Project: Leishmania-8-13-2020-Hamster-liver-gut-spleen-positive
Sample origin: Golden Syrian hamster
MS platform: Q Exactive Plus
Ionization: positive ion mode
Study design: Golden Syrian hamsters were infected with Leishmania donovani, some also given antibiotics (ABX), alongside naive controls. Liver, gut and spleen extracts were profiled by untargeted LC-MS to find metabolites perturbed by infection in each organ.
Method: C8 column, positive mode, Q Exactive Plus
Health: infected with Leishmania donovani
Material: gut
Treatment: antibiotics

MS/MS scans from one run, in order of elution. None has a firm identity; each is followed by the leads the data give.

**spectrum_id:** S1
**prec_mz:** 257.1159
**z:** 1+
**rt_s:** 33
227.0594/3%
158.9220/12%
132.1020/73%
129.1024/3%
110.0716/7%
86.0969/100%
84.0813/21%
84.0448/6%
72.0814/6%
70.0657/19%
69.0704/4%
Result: Best ion formula, uncertain: C8H21N2O5S+. Another ion of the same compound would help confirm this. (p = 0.72).
Fragment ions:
- 69.0704 = C5H9+ (C3H12N2O5S lost)
- 70.0657 = C4H8N+ (C4H13NO5S lost)
- 72.0814 = C4H10N+ (C4H11NO5S lost)
- 84.0448 = C4H6NO+ (C4H15NO4S lost)
- 84.0813 = C5H10N+ (C3H11NO5S lost)
- 86.0969 = C5H12N+ (C3H9NO5S lost)
- 132.1020 = C6H14NO2+ (C2H7NO3S lost)

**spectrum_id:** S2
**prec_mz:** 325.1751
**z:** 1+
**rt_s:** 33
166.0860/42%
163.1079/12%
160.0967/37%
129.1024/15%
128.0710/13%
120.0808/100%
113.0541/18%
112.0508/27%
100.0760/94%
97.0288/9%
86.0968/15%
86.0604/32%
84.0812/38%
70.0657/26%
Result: Best ion formula, uncertain: C16H25N2O5+. This spectrum alone may not be enough to confirm it. (p = 0.75).
Fragment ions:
- 70.0657 = C4H8N+
- 84.0812 = C5H10N+
- 86.0604 = C4H8NO+
- 86.0968 = C5H12N+
- 97.0288 = C5H5O2+
- 100.0760 = C5H10NO+
- 120.0808 = C8H10N+
- 128.0710 = C6H10NO2+ (C10H15NO3 lost)
- 129.1024 = C6H13N2O+ (C10H12O4 lost)
- 160.0967 = C7H14NO3+ (C9H11NO2 lost)
- 163.1079 = C6H15N2O3+ (C10H10O2 lost)
- 166.0860 = C9H12NO2+ (C7H13NO3 lost)

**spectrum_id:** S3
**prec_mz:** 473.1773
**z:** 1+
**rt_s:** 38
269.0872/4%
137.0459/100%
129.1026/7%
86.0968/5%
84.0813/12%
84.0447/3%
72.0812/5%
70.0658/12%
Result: By mass alone: 129.1026 C6H13N2O+, 84.0813 C5H10N+, 70.0658 C4H8N+. Formula: undetermined. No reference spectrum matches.

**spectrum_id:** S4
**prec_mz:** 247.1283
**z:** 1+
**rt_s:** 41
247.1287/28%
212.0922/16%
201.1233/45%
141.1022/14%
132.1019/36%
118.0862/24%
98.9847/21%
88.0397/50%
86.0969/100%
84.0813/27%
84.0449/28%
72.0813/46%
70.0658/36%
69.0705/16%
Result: C10H19N2O5+; most likely C10H18N2O5 as [M+H]+. No structure assigned. Class: Carboxylic acids and derivatives. (p = 0.96).
Fragment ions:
- 69.0705 = C5H9+ (C5H10N2O5 lost)
- 70.0658 = C4H8N+ (C6H11NO5 lost)
- 72.0813 = C4H10N+ (C6H9NO5 lost)
- 84.0449 = C4H6NO+ (C6H13NO4 lost)
- 84.0813 = C5H10N+ (C5H9NO5 lost)
- 86.0969 = C5H12N+ (C5H7NO5 lost)
- 88.0397 = C3H6NO2+ (C7H13NO3 lost)
- 118.0862 = C5H12NO2+ (C5H7NO3 lost)
- 132.1019 = C6H14NO2+ (C4H5NO3 lost)
- 141.1022 = C7H13N2O+ (C3H6O4 lost)
- 201.1233 = C9H17N2O3+ (CH2O2 lost)
- 212.0922 = C10H14NO4+ (H2O + NH3 lost)
- 247.1287 = C10H19N2O5+ (precursor)
Ranked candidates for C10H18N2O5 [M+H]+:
- Asp-Ile, CCC(C)C(NC(=O)C(N)CC(=O)O)C(=O)O: 30%
- aspartylleucine, CC(C)CC(NC(=O)C(N)CC(=O)O)C(=O)O: 18%
- none of these: 52%

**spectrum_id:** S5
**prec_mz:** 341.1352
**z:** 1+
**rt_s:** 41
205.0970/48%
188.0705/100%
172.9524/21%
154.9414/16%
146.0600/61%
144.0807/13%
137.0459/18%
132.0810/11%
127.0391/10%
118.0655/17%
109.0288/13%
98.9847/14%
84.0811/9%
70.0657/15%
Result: By mass alone: 144.0807 C10H10N+, 132.0810 C9H10N+, 127.0391 C6H7O3+, 118.0655 C8H8N+, 109.0288 C6H5O2+, 84.0811 C5H10N+, 70.0657 C4H8N+. Often a marker: 70.0657 (proline immonium); isomers are possible. Formula: undetermined. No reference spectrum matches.

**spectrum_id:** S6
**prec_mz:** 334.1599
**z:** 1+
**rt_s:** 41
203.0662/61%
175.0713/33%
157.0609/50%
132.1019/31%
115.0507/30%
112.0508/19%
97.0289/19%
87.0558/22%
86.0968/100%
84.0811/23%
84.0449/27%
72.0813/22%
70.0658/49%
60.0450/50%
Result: C13H24N3O7+; most likely C13H23N3O7 as [M+H]+. No structure assigned. Class: Polypeptides. (p = 0.95).
Fragment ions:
- 60.0450 = C2H6NO+
- 70.0658 = C4H8N+
- 72.0813 = C4H10N+
- 84.0449 = C4H6NO+
- 84.0811 = C5H10N+
- 86.0968 = C5H12N+
- 87.0558 = C3H7N2O+
- 97.0289 = C5H5O2+
- 112.0508 = C4H6N3O+
- 115.0507 = C4H7N2O2+
- 132.1019 = C6H14NO2+
- 157.0609 = C6H9N2O3+ (C7H15NO4 lost)
- 175.0713 = C6H11N2O4+ (C7H13NO3 lost)
- 203.0662 = C7H11N2O5+ (C6H13NO2 lost)
Ranked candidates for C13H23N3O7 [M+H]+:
- Ser-Asp-Ile, CCC(C)C(NC(=O)C(CC(=O)O)NC(=O)C(N)CO)C(=O)O: 28%
- Ser-Asp-Leu, CC(C)CC(NC(=O)C(CC(=O)O)NC(=O)C(N)CO)C(=O)O: 4%
- none of these: 68%

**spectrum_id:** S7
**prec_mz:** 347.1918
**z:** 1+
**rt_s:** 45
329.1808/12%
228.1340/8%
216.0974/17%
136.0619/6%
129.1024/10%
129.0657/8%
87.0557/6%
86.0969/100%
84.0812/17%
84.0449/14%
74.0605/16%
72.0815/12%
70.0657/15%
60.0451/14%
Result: [M+H]+ of C14H26N4O6; a weak lead is Ser-Gln-Ile, CCC(C)C(NC(=O)C(CCC(N)=O)NC(=O)C(N)CO)C(=O)O or something close to it. Class: Carboxylic acids and derivatives. (p = 0.52).
Fragment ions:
- 60.0451 = C2H6NO+
- 70.0657 = C4H8N+
- 72.0815 = C4H10N+
- 74.0605 = C3H8NO+
- 84.0449 = C4H6NO+
- 84.0812 = C5H10N+
- 86.0969 = C5H12N+
- 87.0557 = C3H7N2O+
- 129.0657 = C5H9N2O2+
- 129.1024 = C6H13N2O+
- 216.0974 = C8H14N3O4+ (C6H13NO2 lost)
- 228.1340 = C10H18N3O3+ (C4H9NO3 lost)
Ranked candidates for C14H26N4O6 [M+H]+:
- Ser-Gln-Ile, CCC(C)C(NC(=O)C(CCC(N)=O)NC(=O)C(N)CO)C(=O)O: 13%
- Ser-Gln-Leu, CC(C)CC(NC(=O)C(CCC(N)=O)NC(=O)C(N)CO)C(=O)O: 10%
- none of these: 77%

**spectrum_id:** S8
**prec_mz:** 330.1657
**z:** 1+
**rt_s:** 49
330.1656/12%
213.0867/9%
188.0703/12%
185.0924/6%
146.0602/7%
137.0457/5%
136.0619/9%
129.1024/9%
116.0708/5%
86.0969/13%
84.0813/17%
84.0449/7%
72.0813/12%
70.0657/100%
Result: By mass alone: 129.1024 C6H13N2O+, 116.0708 C5H10NO2+, 86.0969 C5H12N+, 84.0813 C5H10N+, 84.0449 C4H6NO+, 72.0813 C4H10N+, 70.0657 C4H8N+. Often a marker: 84.0813 (lysine or pipecolate immonium), 70.0657 (proline immonium); isomers are possible. Formula candidates: C14H24N3O6+ 0.18. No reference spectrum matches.

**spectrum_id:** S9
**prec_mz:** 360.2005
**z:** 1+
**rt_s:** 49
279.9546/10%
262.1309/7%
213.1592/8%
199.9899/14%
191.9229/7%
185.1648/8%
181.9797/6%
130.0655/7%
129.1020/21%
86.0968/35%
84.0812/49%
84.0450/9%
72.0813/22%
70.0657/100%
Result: By mass alone: 130.0655 C9H8N+, 86.0968 C5H12N+, 84.0812 C5H10N+, 84.0450 C4H6NO+, 72.0813 C4H10N+, 70.0657 C4H8N+. Often a marker: 86.0968 (leucine or isoleucine immonium), 84.0812 (lysine or pipecolate immonium), 70.0657 (proline immonium); isomers are possible. Formula: undetermined. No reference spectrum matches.

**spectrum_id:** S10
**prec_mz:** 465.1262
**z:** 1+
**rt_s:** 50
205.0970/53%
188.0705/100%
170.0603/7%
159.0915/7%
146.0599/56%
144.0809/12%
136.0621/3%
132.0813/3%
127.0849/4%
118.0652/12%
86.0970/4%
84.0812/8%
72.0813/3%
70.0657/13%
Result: By mass alone: 159.0915 C10H11N2+, 144.0809 C10H10N+, 118.0652 C8H8N+, 84.0812 C5H10N+, 70.0657 C4H8N+. Formula: undetermined. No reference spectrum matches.

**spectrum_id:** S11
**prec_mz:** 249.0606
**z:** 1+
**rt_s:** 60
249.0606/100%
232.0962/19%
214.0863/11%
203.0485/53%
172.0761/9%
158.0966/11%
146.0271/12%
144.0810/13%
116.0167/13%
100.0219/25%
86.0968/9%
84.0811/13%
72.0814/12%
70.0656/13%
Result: By mass alone: 70.0656 C4H8N+. Often a marker: 70.0656 (proline immonium); isomers are possible. Formula: undetermined. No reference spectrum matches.

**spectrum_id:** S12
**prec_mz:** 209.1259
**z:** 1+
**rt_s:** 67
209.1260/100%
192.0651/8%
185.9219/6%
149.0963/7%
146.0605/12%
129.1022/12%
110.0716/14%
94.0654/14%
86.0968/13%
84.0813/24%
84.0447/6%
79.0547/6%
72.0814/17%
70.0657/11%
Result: By mass alone: 86.0968 C5H12N+, 84.0813 C5H10N+, 84.0447 C4H6NO+, 72.0814 C4H10N+, 70.0657 C4H8N+. Often a marker: 86.0968 (leucine or isoleucine immonium), 84.0813 (lysine or pipecolate immonium), 84.0447 (glutamate or glutamine fragment); isomers are possible. Formula: undetermined. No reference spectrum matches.

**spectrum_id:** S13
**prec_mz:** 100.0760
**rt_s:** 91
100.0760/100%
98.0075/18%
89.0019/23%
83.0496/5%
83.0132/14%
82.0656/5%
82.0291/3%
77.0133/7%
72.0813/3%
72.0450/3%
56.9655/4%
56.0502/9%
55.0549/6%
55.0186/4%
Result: Ion formula C5H10NO+; adduct and structure open.

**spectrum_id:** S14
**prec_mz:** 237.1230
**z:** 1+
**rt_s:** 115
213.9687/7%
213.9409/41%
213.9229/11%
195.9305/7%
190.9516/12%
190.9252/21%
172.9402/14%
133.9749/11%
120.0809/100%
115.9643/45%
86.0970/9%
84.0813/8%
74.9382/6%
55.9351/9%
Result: C12H17N2O3+; most likely C12H16N2O3 as [M+H]+. No structure assigned. Much of the strong signal is not assigned to this ion.

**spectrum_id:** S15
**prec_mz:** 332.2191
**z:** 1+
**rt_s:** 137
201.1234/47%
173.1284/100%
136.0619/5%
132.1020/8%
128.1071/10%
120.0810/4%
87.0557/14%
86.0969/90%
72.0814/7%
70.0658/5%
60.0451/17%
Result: [M+H]+ of C15H29N3O5; a weak lead is Ser-Ile-Leu, CCC(C)C(NC(=O)C(N)CO)C(=O)NC(CC(C)C)C(=O)O or something close to it. Class: Carboxylic acids and derivatives. (p = 0.51).
Fragment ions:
- 60.0451 = C2H6NO+
- 70.0658 = C4H8N+
- 72.0814 = C4H10N+
- 86.0969 = C5H12N+
- 87.0557 = C3H7N2O+
- 128.1071 = C7H14NO+
- 132.1020 = C6H14NO2+
- 173.1284 = C8H17N2O2+ (C7H13NO3 lost)
- 201.1234 = C9H17N2O3+ (C6H13NO2 lost)
Ranked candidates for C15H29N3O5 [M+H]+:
- Ser-Ile-Ile, CCC(C)C(NC(=O)C(NC(=O)C(N)CO)C(C)CC)C(=O)O: 16%
- Ser-Ile-Leu, CCC(C)C(NC(=O)C(N)CO)C(=O)NC(CC(C)C)C(=O)O: 10%
- Ser-Leu-Leu, CC(C)CC(NC(=O)C(CC(C)C)NC(=O)C(N)CO)C(=O)O: 4%
- Ser-Leu-Ile, CCC(C)C(NC(=O)C(CC(C)C)NC(=O)C(N)CO)C(=O)O: 4%
- none of these: 66%

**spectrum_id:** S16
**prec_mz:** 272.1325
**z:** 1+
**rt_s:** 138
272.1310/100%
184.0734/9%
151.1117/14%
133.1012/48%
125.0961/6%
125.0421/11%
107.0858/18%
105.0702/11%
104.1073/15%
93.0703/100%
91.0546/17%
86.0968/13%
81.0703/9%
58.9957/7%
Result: By mass alone: 133.1012 C10H13+, 107.0858 C8H11+, 105.0702 C8H9+, 104.1073 C5H14NO+, 93.0703 C7H9+, 91.0546 C7H7+, 86.0968 C5H12N+, 81.0703 C6H9+. Often a marker: 104.1073 (choline), 91.0546 (benzyl or tropylium); isomers are possible. Formula: undetermined. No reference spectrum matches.

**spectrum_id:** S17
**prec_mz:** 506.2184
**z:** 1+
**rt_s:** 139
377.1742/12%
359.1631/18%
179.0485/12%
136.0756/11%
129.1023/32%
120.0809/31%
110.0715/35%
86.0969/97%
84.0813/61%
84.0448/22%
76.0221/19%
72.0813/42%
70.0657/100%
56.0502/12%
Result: By mass alone: 120.0809 C8H10N+, 110.0715 C5H8N3+, 86.0969 C5H12N+, 84.0813 C5H10N+, 84.0448 C4H6NO+, 72.0813 C4H10N+, 70.0657 C4H8N+, 56.0502 C3H6N+. Often a marker: 120.0809 (phenylalanine immonium), 110.0715 (histidine immonium), 86.0969 (leucine or isoleucine immonium); isomers are possible. Formula: undetermined. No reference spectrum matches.

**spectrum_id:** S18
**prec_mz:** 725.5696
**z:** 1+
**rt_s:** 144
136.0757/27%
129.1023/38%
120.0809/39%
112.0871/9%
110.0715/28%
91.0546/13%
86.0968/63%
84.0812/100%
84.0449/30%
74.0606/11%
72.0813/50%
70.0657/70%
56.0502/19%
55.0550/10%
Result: By mass alone: 120.0809 C8H10N+, 112.0871 C5H10N3+, 110.0715 C5H8N3+, 91.0546 C7H7+, 86.0968 C5H12N+, 84.0812 C5H10N+, 84.0449 C4H6NO+, 74.0606 C3H8NO+, 72.0813 C4H10N+, 70.0657 C4H8N+, 56.0502 C3H6N+, 55.0550 C4H7+. Often a marker: 120.0809 (phenylalanine immonium), 110.0715 (histidine immonium), 86.0968 (leucine or isoleucine immonium); isomers are possible. Formula: undetermined. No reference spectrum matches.

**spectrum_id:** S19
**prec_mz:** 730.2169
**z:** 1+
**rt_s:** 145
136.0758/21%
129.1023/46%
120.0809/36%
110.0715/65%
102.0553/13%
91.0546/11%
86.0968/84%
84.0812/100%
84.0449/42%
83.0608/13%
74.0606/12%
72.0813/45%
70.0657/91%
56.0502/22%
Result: By mass alone: 136.0758 C8H10NO+, 120.0809 C8H10N+, 110.0715 C5H8N3+, 102.0553 C4H8NO2+, 91.0546 C7H7+, 86.0968 C5H12N+, 84.0812 C5H10N+, 84.0449 C4H6NO+, 83.0608 C4H7N2+, 74.0606 C3H8NO+, 72.0813 C4H10N+, 70.0657 C4H8N+, 56.0502 C3H6N+. Often a marker: 136.0758 (tyrosine immonium), 120.0809 (phenylalanine immonium), 110.0715 (histidine immonium); isomers are possible. Formula: undetermined. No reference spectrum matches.

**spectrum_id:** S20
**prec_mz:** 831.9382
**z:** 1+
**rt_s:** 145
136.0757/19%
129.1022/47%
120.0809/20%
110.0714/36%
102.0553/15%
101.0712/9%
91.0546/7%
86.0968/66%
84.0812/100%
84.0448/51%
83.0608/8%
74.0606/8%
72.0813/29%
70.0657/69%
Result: By mass alone: 120.0809 C8H10N+, 110.0714 C5H8N3+, 102.0553 C4H8NO2+, 101.0712 C4H9N2O+, 91.0546 C7H7+, 86.0968 C5H12N+, 84.0812 C5H10N+, 84.0448 C4H6NO+, 83.0608 C4H7N2+, 74.0606 C3H8NO+, 72.0813 C4H10N+, 70.0657 C4H8N+. Often a marker: 120.0809 (phenylalanine immonium), 110.0714 (histidine immonium), 86.0968 (leucine or isoleucine immonium); isomers are possible. Formula: undetermined. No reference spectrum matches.

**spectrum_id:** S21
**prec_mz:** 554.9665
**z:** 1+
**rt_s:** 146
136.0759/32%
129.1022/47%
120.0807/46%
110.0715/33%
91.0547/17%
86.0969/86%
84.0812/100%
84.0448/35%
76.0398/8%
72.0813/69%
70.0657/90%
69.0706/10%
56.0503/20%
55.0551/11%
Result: By mass alone: 136.0759 C8H10NO+, 120.0807 C8H10N+, 110.0715 C5H8N3+, 91.0547 C7H7+, 86.0969 C5H12N+, 84.0812 C5H10N+, 84.0448 C4H6NO+, 76.0398 C2H6NO2+, 72.0813 C4H10N+, 70.0657 C4H8N+, 69.0706 C5H9+, 56.0503 C3H6N+, 55.0551 C4H7+. Often a marker: 136.0759 (tyrosine immonium), 120.0807 (phenylalanine immonium), 110.0715 (histidine immonium); isomers are possible. Formula: undetermined. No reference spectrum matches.

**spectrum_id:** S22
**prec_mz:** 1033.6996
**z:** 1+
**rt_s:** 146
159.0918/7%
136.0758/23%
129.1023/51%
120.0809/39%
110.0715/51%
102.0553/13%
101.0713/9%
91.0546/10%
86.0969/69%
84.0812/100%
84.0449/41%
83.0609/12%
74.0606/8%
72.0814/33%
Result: By mass alone: 159.0918 C10H11N2+, 120.0809 C8H10N+, 110.0715 C5H8N3+, 102.0553 C4H8NO2+, 101.0713 C4H9N2O+, 91.0546 C7H7+, 86.0969 C5H12N+, 84.0812 C5H10N+, 84.0449 C4H6NO+, 83.0609 C4H7N2+, 74.0606 C3H8NO+, 72.0814 C4H10N+. Often a marker: 120.0809 (phenylalanine immonium), 110.0715 (histidine immonium), 86.0969 (leucine or isoleucine immonium); isomers are possible. Formula: undetermined. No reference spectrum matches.

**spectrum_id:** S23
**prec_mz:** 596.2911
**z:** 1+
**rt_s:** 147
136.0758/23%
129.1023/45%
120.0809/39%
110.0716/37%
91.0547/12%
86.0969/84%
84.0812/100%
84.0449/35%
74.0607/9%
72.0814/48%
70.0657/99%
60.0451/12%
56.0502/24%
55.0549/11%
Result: By mass alone: 120.0809 C8H10N+, 110.0716 C5H8N3+, 91.0547 C7H7+, 86.0969 C5H12N+, 84.0812 C5H10N+, 84.0449 C4H6NO+, 74.0607 C3H8NO+, 72.0814 C4H10N+, 70.0657 C4H8N+, 60.0451 C2H6NO+, 56.0502 C3H6N+, 55.0549 C4H7+. Often a marker: 120.0809 (phenylalanine immonium), 110.0716 (histidine immonium), 84.0812 (lysine or pipecolate immonium); isomers are possible. Formula: undetermined. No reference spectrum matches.

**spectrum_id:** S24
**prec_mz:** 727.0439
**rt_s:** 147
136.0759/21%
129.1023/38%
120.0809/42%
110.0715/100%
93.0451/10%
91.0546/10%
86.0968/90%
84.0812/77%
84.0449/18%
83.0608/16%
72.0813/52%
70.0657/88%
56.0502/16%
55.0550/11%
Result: By mass alone: 136.0759 C8H10NO+, 120.0809 C8H10N+, 110.0715 C5H8N3+, 93.0451 C5H5N2+, 91.0546 C7H7+, 86.0968 C5H12N+, 84.0812 C5H10N+, 84.0449 C4H6NO+, 83.0608 C4H7N2+, 72.0813 C4H10N+, 70.0657 C4H8N+, 56.0502 C3H6N+, 55.0550 C4H7+. Often a marker: 136.0759 (tyrosine immonium), 120.0809 (phenylalanine immonium), 110.0715 (histidine immonium); isomers are possible. Formula: undetermined. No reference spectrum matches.

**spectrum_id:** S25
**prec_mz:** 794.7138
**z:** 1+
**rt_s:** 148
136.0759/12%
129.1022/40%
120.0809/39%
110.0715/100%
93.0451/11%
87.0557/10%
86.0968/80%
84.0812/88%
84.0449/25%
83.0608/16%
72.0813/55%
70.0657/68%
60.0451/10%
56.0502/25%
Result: By mass alone: 136.0759 C8H10NO+, 120.0809 C8H10N+, 110.0715 C5H8N3+, 93.0451 C5H5N2+, 87.0557 C3H7N2O+, 86.0968 C5H12N+, 84.0812 C5H10N+, 84.0449 C4H6NO+, 83.0608 C4H7N2+, 72.0813 C4H10N+, 70.0657 C4H8N+, 60.0451 C2H6NO+, 56.0502 C3H6N+. Often a marker: 120.0809 (phenylalanine immonium), 110.0715 (histidine immonium), 86.0968 (leucine or isoleucine immonium); isomers are possible. Formula: undetermined. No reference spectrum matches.

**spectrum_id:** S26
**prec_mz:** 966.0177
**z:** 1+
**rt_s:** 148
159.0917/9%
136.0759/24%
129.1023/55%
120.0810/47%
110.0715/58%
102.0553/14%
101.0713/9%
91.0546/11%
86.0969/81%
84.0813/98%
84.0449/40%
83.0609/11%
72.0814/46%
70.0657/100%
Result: By mass alone: 159.0917 C10H11N2+, 136.0759 C8H10NO+, 120.0810 C8H10N+, 110.0715 C5H8N3+, 102.0553 C4H8NO2+, 101.0713 C4H9N2O+, 91.0546 C7H7+, 86.0969 C5H12N+, 84.0813 C5H10N+, 84.0449 C4H6NO+, 83.0609 C4H7N2+, 72.0814 C4H10N+, 70.0657 C4H8N+. Often a marker: 136.0759 (tyrosine immonium), 120.0810 (phenylalanine immonium), 110.0715 (histidine immonium); isomers are possible. Formula: undetermined. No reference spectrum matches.

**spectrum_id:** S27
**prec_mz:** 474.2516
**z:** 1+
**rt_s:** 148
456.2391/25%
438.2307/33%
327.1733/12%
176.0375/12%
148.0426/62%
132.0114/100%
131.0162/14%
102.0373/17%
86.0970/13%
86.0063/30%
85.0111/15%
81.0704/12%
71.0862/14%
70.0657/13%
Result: C23H40NO7S+; most likely C23H39NO7S as [M+H]+. No structure assigned. Class: Carboxylic acids and derivatives. (p = 0.85).
Fragment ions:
- 70.0657 = C4H8N+
- 71.0862 = C5H11+
- 81.0704 = C6H9+
- 85.0111 = C4H5S+
- 86.0063 = C3H4NS+
- 86.0970 = C5H12N+
- 102.0373 = C4H8NS+
- 131.0162 = C5H7O2S+
- 132.0114 = C4H6NO2S+
- 148.0426 = C5H10NO2S+
- 176.0375 = C6H10NO3S+
- 438.2307 = C23H36NO5S+ (2 H2O lost)

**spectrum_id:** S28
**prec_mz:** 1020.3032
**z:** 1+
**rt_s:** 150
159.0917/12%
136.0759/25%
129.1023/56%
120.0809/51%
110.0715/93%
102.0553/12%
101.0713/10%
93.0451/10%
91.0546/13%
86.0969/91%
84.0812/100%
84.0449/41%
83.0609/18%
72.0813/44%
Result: By mass alone: 159.0917 C10H11N2+, 136.0759 C8H10NO+, 120.0809 C8H10N+, 110.0715 C5H8N3+, 102.0553 C4H8NO2+, 101.0713 C4H9N2O+, 93.0451 C5H5N2+, 91.0546 C7H7+, 86.0969 C5H12N+, 84.0812 C5H10N+, 84.0449 C4H6NO+, 83.0609 C4H7N2+, 72.0813 C4H10N+. Often a marker: 136.0759 (tyrosine immonium), 120.0809 (phenylalanine immonium), 110.0715 (histidine immonium); isomers are possible. Formula: undetermined. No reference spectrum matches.

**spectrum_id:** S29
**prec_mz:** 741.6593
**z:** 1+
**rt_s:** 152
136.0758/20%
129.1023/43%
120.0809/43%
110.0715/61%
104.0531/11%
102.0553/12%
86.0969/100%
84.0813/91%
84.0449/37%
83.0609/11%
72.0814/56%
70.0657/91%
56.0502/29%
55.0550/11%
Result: By mass alone: 136.0758 C8H10NO+, 120.0809 C8H10N+, 110.0715 C5H8N3+, 102.0553 C4H8NO2+, 86.0969 C5H12N+, 84.0813 C5H10N+, 84.0449 C4H6NO+, 83.0609 C4H7N2+, 72.0814 C4H10N+, 70.0657 C4H8N+, 56.0502 C3H6N+, 55.0550 C4H7+. Often a marker: 136.0758 (tyrosine immonium), 120.0809 (phenylalanine immonium), 110.0715 (histidine immonium); isomers are possible. Formula: undetermined. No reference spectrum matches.
